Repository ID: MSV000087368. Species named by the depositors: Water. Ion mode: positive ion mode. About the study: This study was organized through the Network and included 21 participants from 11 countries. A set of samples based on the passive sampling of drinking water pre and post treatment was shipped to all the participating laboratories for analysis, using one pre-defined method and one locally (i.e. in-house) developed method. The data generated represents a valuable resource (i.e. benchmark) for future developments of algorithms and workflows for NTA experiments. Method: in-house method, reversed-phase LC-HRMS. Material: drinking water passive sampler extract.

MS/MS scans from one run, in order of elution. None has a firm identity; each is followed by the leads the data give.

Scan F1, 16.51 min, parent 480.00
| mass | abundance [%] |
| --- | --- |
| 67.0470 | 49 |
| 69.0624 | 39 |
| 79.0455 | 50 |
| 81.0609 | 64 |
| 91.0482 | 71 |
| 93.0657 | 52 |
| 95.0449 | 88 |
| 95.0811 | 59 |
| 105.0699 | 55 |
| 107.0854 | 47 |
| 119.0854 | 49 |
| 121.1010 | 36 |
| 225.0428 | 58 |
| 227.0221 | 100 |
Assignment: Fragments with one fitting formula: 121.1010 C9H13+, 119.0854 C9H11+, 107.0854 C8H11+, 105.0699 C8H9+. No confident formula. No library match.

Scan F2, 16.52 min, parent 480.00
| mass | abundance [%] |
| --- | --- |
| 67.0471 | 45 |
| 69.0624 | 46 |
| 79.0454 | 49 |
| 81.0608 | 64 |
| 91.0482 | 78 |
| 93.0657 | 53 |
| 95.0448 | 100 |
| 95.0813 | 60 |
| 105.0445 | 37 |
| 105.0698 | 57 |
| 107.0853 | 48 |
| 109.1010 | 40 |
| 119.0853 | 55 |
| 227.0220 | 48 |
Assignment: Fragments with one fitting formula: 119.0853 C9H11+, 109.1010 C8H13+, 107.0853 C8H11+, 105.0698 C8H9+, 105.0445 C6H5N2+. No confident formula. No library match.

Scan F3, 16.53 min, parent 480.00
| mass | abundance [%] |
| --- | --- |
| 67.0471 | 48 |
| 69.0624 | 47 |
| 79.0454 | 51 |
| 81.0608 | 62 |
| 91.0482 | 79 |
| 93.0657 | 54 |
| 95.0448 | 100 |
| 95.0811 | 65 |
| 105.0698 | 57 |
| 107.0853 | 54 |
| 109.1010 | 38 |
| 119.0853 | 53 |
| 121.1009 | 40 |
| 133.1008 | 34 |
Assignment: Fragments with one fitting formula: 133.1008 C10H13+, 121.1009 C9H13+, 119.0853 C9H11+, 109.1010 C8H13+, 107.0853 C8H11+, 105.0698 C8H9+. No confident formula. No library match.
